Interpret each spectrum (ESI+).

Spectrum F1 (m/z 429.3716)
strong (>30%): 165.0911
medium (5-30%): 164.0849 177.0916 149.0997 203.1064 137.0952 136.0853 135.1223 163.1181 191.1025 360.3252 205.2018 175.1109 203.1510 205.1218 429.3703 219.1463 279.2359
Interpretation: Composition C29H49O2+; not identified further. RT 712 s.

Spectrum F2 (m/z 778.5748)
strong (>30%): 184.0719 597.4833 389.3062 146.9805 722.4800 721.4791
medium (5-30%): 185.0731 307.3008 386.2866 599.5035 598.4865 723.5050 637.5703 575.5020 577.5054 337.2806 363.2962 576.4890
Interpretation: Ion formula probably C45H81NO7P+. A better scan would help confirm this. RT 696 s.

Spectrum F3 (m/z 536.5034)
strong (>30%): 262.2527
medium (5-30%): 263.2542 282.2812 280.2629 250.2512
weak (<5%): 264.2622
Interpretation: Composition C34H66NO3+; not identified further. A better scan would help confirm this. RT 685 s.

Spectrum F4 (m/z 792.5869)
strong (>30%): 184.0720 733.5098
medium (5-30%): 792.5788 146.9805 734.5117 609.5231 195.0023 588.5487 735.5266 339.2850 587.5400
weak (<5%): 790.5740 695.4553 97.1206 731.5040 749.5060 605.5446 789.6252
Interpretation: Likely formula C46H82NO7P ([M+H]+, ion C46H83NO7P+). A better scan would help confirm this. RT 713 s.
Peaks: 588.5487 C42H70N+ | 733.5098 C43H74O7P+ (C3H9N lost) | 735.5266 C43H76O7P+ (C3H7N lost)

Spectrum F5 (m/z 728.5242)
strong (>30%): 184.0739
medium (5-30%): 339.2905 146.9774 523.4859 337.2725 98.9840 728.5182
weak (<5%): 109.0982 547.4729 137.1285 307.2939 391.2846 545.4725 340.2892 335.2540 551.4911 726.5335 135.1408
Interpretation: Likely formula C40H74NO8P ([M+H]+, ion C40H75NO8P+). RT 707 s.
Peaks: 98.9840 H4O4P+ | 337.2725 C21H37O3+ | 339.2905 C24H37N+• | 523.4859 C37H63O+ | 728.5182 C40H75NO8P+ precursor

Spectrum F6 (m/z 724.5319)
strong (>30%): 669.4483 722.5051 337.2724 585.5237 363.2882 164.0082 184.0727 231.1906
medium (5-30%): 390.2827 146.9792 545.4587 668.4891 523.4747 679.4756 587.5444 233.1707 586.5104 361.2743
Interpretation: No formula scored well. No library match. RT 688 s.

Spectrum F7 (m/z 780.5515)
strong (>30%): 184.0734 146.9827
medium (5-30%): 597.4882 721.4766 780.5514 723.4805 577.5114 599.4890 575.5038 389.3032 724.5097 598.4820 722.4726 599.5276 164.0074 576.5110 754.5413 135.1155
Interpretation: Ion formula probably C42H80NNaO8P+. RT 694 s.

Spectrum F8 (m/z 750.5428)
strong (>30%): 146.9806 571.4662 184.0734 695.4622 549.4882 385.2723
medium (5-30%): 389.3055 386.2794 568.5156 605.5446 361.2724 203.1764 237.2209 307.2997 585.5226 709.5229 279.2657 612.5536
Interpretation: Ion formula probably C43H77NO7P+. RT 678 s.

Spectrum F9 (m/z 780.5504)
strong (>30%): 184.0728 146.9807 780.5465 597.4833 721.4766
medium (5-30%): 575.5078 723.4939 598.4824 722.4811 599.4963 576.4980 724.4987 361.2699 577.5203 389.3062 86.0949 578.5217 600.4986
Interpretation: Likely the lipid PC 36:5 (C44H78NO8P, [M+H]+). RT 717 s.
Peaks: 86.0949 C5H12N+ | 361.2699 C23H37O3+ | 389.3062 C28H39N+• | 577.5203 C40H67NO+• | 578.5217 C33H73NO4P+ | 721.4766 C41H70O8P+ (C3H9N lost) | 722.4811 C41H71O8P+• | 780.5465 C44H79NO8P+ precursor

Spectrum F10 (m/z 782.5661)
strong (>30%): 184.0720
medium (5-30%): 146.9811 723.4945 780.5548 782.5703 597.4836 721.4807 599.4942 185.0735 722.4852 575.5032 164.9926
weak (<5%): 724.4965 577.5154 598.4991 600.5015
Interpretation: Ion formula probably C44H81NO8P+. RT 700 s.
Peaks: 577.5154 C37H69O4+ | 723.4945 C41H72O8P+ (C3H9N lost) | 782.5703 C44H81NO8P+ precursor

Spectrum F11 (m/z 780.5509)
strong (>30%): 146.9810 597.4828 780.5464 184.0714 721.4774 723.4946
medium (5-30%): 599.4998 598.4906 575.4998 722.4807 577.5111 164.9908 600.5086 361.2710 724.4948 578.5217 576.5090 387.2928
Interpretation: Ion formula probably C44H79NO8P+. RT 722 s.
Peaks: 361.2710 C23H37O3+ | 575.4998 C37H67O4+ | 578.5217 C33H73NO4P+ | 598.4906 C35H69NO4P+ | 599.4998 C39H67O4+ | 721.4774 C41H70O8P+ (C3H9N lost) | 780.5464 C44H79NO8P+ precursor

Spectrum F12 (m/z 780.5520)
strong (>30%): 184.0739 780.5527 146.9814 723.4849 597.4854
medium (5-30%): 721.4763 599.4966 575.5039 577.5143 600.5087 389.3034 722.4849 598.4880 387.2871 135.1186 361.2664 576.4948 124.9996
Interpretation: Likely the lipid PC 36:5 (C44H78NO8P, [M+H]+). RT 713 s.
Peaks: 124.9996 C2H6O4P+ | 387.2871 C25H39O3+ | 389.3034 C25H41O3+ | 575.5039 C40H65NO+• | 576.4948 C36H66NO4+ | 577.5143 C37H69O4+ | 597.4854 C39H65O4+ | 721.4763 C41H70O8P+ (C3H9N lost) | 722.4849 C41H71O8P+• | 780.5527 C44H79NO8P+ precursor

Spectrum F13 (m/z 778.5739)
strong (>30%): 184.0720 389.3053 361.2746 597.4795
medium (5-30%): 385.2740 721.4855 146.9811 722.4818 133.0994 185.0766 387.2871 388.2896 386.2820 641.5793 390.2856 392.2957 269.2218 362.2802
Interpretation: Ion formula probably C45H81NO7P+. RT 711 s.
Peaks: 133.0994 C10H13+ | 361.2746 C26H35N+• | 385.2740 C28H35N+• | 386.2820 C28H36N+ | 387.2871 C25H39O3+ | 389.3053 C28H39N+• | 597.4795 C32H70O7P+

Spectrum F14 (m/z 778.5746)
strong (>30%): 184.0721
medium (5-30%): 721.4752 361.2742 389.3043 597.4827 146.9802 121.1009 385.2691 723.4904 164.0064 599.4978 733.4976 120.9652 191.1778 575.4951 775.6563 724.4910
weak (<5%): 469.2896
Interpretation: Ion formula probably C45H81NO7P+. RT 686 s.
Peaks: 121.1009 C9H13+ | 191.1778 C14H23+ | 361.2742 C26H35N+• | 385.2691 C18H42O6P+ | 599.4978 C39H67O4+

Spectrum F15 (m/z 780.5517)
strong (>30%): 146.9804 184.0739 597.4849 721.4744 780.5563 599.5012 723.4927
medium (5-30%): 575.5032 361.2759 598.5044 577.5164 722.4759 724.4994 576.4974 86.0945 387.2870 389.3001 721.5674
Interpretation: Neutral losses: C3H9N to 721.4744. No formula scored well. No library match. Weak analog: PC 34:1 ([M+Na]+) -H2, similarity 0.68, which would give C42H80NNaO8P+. RT 724 s.

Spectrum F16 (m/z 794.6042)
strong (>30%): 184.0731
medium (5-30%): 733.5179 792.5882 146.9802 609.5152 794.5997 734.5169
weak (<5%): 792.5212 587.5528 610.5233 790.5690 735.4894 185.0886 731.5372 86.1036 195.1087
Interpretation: Tentatively the lipid PC O-38:5 (C46H84NO7P, [M+H]+). A better scan would help confirm this. RT 684 s.
Peaks: 587.5528 C43H71+ | 609.5152 C34H74O6P+ | 794.5997 C46H85NO7P+ precursor

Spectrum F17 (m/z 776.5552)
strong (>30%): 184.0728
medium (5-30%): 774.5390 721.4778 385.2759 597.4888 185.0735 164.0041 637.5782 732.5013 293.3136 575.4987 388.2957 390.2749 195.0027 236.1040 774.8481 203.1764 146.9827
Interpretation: Ion formula probably C45H79NO7P+. RT 697 s.
Peaks: 146.9827 C4H4O4P+ | 236.1040 C9H19NO4P+ | 575.4987 C37H67O4+ | 597.4888 C42H63NO+•

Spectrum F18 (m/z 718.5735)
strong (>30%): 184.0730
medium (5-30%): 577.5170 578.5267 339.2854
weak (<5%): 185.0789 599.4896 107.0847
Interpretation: Likely the lipid PC O-32:1 (C40H80NO7P, [M+H]+). RT 695 s.
Peaks: 577.5170 C37H69O4+

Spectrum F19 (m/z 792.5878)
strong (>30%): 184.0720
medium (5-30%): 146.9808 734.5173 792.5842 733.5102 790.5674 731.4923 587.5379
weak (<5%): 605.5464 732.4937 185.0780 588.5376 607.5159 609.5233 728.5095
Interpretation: Tentatively the lipid PC O-38:6 (C46H82NO7P, [M+H]+). A better scan would help confirm this. RT 683 s.
Peaks: 587.5379 C39H71O3+ | 605.5464 C39H73O4+ | 607.5159 C38H72O3P+ | 733.5102 C43H74O7P+ (C3H9N lost) | 734.5173 C43H75O7P+• | 792.5842 C46H83NO7P+ precursor

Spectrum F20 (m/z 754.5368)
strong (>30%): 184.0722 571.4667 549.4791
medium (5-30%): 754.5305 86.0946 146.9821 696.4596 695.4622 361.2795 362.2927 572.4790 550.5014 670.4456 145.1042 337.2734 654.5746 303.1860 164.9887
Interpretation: Tentatively the lipid PC 34:4 (C42H77NO8P, [M]+). RT 703 s.
Peaks: 571.4667 C37H63O4+ | 695.4622 C39H68O8P+ (C3H9N lost) | 754.5305 C42H77NO8P+ precursor

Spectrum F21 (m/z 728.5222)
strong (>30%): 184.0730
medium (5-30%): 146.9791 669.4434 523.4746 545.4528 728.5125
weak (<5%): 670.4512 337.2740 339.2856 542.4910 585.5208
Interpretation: Ion formula probably C38H76NNaO8P+. Class: Glycerophospholipids. RT 731 s.
Peaks: 669.4434 C35H67NaO8P+ (C3H9N lost) | 728.5125 C38H76NNaO8P+ precursor

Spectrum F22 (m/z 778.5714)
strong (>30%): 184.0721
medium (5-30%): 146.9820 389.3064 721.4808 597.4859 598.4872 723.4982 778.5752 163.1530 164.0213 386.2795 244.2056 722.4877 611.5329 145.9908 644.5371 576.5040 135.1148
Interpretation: Ion formula probably C45H81NO7P+. RT 679 s.
Peaks: 386.2795 C21H41NO3P+ | 389.3064 C28H39N+• | 597.4859 C39H65O4+ | 644.5371 C44H70NO2+ | 778.5752 C45H81NO7P+ precursor

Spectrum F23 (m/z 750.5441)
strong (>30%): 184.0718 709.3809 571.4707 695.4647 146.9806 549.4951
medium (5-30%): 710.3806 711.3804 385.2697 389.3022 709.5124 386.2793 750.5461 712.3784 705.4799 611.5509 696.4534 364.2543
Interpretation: Ion formula probably C43H77NO7P+. A better scan would help confirm this. RT 684 s.
Peaks: 386.2793 C21H41NO3P+ | 389.3022 C25H41O3+ | 549.4951 C32H70O4P+ | 705.4799 C41H70O7P+ (C2H7N lost) | 709.5124 C41H74O7P+ (C2H3N lost) | 750.5461 C43H77NO7P+ precursor

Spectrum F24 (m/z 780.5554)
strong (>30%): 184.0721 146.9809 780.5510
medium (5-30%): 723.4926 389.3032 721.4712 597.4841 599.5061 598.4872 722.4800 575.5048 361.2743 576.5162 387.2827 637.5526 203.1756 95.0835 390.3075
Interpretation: Likely the lipid PC 36:5 (C44H78NO8P, [M+H]+). A better scan would help confirm this. RT 712 s.
Peaks: 389.3032 C25H41O3+ | 637.5526 C43H73O3+ | 723.4926 C41H72O8P+ (C3H7N lost) | 780.5510 C44H79NO8P+ precursor

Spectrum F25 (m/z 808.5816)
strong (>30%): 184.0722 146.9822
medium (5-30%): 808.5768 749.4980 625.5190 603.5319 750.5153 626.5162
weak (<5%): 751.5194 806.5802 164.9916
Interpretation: Ion formula probably C44H84NNaO8P+. A better scan would help confirm this. RT 692 s.
Peaks: 603.5319 C39H71O4+ | 808.5768 C44H84NNaO8P+ precursor

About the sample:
Species: Homo sapiens
Instrument: maXis
Run details: method: Bruker maXis Impact II, C18 reversed-phase LC-MS/MS; extract: ethyl acetate and methanol; material: sputum; clinical group: cystic fibrosis
Dataset: Longitudinal CF Sputum Samples
